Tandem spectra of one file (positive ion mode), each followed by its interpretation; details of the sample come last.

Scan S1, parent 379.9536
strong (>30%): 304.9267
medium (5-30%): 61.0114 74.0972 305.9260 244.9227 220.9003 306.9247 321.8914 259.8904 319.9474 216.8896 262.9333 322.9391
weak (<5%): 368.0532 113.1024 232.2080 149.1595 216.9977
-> Likely inorganic or metal-containing ion. Observed at 50 s.

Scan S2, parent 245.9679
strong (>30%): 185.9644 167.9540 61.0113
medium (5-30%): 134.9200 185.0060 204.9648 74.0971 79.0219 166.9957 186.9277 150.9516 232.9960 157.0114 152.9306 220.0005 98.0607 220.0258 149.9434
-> Likely inorganic or metal-containing ion. Observed at 50 s.

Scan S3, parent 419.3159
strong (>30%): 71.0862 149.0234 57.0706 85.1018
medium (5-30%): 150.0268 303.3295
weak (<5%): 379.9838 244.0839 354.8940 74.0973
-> C26H43O4+; most likely C26H42O4 as [M+H]+. No structure assigned. Likely class: Benzene and substituted derivatives. Observed at 51 s.
Candidates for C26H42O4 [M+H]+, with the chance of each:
- Diisononyl phthalate, CC(C)CCCCCCOC(=O)c1ccccc1C(=O)OCCCCCCC(C)C, p=0.30
- Bis(3,5,5-trimethylhexyl) phthalate, CC(CCOC(=O)c1ccccc1C(=O)OCCC(C)CC(C)(C)C)CC(C)(C)C, p=0.05
- bis(2,4-dimethylheptyl) benzene-1,2-dicarboxylate, CCCC(C)CC(C)COC(=O)c1ccccc1C(=O)OCC(C)CC(C)CCC, p=0.03
- something else, p=0.62
Annotated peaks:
- 57.0706 C4H9+
- 71.0862 C5H11+
- 85.1018 C6H13+
- 149.0234 C8H5O3+

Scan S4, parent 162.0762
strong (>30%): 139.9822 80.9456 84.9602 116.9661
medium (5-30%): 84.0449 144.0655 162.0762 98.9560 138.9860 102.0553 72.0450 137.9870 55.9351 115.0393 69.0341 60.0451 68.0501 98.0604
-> Composition C6H12NO4+; not identified further. Much of the strong signal is not assigned to this ion. Observed at 54 s.

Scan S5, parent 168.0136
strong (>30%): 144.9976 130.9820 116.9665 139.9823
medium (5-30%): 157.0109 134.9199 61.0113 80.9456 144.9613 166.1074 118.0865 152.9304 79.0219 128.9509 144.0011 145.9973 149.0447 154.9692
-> Likely inorganic or metal-containing ion. This scan alone may not settle the call. Observed at 54 s.

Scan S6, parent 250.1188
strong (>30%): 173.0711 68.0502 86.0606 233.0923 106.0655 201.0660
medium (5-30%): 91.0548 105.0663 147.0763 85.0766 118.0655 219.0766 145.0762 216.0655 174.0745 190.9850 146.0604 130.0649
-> C12H16N3O3+; most likely C12H12N2O3 as [M+NH4]+. No structure assigned. Observed at 56 s.
Annotated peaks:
- 68.0502 C4H6N+ (loss of C8H10N2O3)
- 85.0766 C4H9N2+ (loss of C8H7NO3)
- 86.0606 C4H8NO+ (loss of C8H8N2O2)
- 91.0548 C7H7+ (loss of C5H9N3O3)
- 105.0663 C3H9N2O2+ (loss of C9H7NO)
- 106.0655 C7H8N+ (loss of C5H8N2O3)
- 118.0655 C8H8N+ (loss of C4H8N2O3)
- 130.0649 C9H8N+ (loss of C3H8N2O3)
- 145.0762 C9H9N2+ (loss of C3H7NO3)
- 146.0604 C9H8NO+ (loss of C3H8N2O2)
- 147.0763 C5H11N2O3+ (loss of C7H5N)
- 173.0711 C10H9N2O+ (loss of C2H7NO2)
- 201.0660 C11H9N2O2+ (loss of CH7NO)
- 219.0766 C11H11N2O3+ (loss of CH5N)
- 233.0923 C12H13N2O3+ (loss of NH3)

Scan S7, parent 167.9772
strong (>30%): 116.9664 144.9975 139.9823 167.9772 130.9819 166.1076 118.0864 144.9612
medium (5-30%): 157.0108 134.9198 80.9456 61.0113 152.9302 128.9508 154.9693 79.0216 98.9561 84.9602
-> Likely inorganic or metal-containing ion. Observed at 56 s.

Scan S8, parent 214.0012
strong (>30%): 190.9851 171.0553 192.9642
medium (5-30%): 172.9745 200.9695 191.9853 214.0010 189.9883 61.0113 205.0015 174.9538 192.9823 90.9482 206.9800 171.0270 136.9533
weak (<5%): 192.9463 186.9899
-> Likely inorganic or metal-containing ion. Observed at 56 s.

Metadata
Acquired on: Q Exactive HF
Preparation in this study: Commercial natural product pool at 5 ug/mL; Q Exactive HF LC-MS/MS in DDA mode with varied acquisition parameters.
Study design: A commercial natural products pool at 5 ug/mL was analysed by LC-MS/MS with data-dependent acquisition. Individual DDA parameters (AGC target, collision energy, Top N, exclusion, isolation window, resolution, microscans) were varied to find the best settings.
Sample metadata: material: commercial natural products pool; method: DDA, isolation window setting 4; dose: 5 ug/mL
Dataset: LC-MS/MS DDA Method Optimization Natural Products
